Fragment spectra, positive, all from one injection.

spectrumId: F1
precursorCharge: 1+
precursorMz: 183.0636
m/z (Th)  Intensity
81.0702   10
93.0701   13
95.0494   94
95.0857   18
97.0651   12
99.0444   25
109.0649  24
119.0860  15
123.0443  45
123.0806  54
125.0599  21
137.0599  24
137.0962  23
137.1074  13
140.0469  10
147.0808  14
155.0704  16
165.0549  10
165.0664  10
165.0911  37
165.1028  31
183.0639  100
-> Small ions: 125.0599 C7H9O2+, 123.0806 C8H11O+, 123.0443 C7H7O2+, 109.0649 C7H9O+, 99.0444 C5H7O2+, 97.0651 C6H9O+, 95.0857 C7H11+, 95.0494 C6H7O+, 93.0701 C7H9+, 81.0702 C6H9+. Elutes at 0.6 min.

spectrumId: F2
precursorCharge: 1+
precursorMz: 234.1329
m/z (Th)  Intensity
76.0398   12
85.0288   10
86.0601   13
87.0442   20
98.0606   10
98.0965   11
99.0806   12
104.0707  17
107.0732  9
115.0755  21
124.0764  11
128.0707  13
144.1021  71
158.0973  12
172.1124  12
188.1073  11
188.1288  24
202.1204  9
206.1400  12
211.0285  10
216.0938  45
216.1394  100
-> Likely formula C10H19NO5 ([M+H]+, ion C10H20NO5+). This scan alone may not settle the call. Confidence 0.75. Elutes at 0.6 min.
Assigned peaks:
206.1400 C9H20NO4+ (CO lost)
188.1288 C9H18NO3+ (CH2O2 lost)
144.1021 C7H14NO2+ (C3H6O3 lost)
128.0707 C6H10NO2+
124.0764 C7H10NO+
115.0755 C6H11O2+
104.0707 C4H10NO2+
99.0806 C6H11O+
98.0965 C6H12N+
98.0606 C5H8NO+
87.0442 C4H7O2+
86.0601 C4H8NO+
85.0288 C4H5O2+
76.0398 C2H6NO2+

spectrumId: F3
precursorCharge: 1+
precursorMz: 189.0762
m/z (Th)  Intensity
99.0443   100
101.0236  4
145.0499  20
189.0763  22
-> Ion formula probably C8H13O5+. Confidence 0.76. Elutes at 0.6 min.
Chance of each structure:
1,4,7-trioxacycloundecane-8,11-dione, O=C1CCC(=O)OCCOCCO1 as [M+H]+: 30%
bis(2-hydroxyethyl) butanedioate, O=C(CCC(=O)OCCO)OCCO as [M+H-H2O]+: 9%
something else: 61%
Assigned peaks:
189.0763 C8H13O5+ precursor
145.0499 C6H9O4+ (C2H4O lost)
101.0236 C4H5O3+ (C4H8O2 lost)
99.0443 C5H7O2+ (C3H6O3 lost)

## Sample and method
Organism listed for the study: Homo sapiens
Mass spectrometer: Q Exactive
Run details: setting: house; material: surface swab; extract: ethanol
Study: Homechem LCMS data
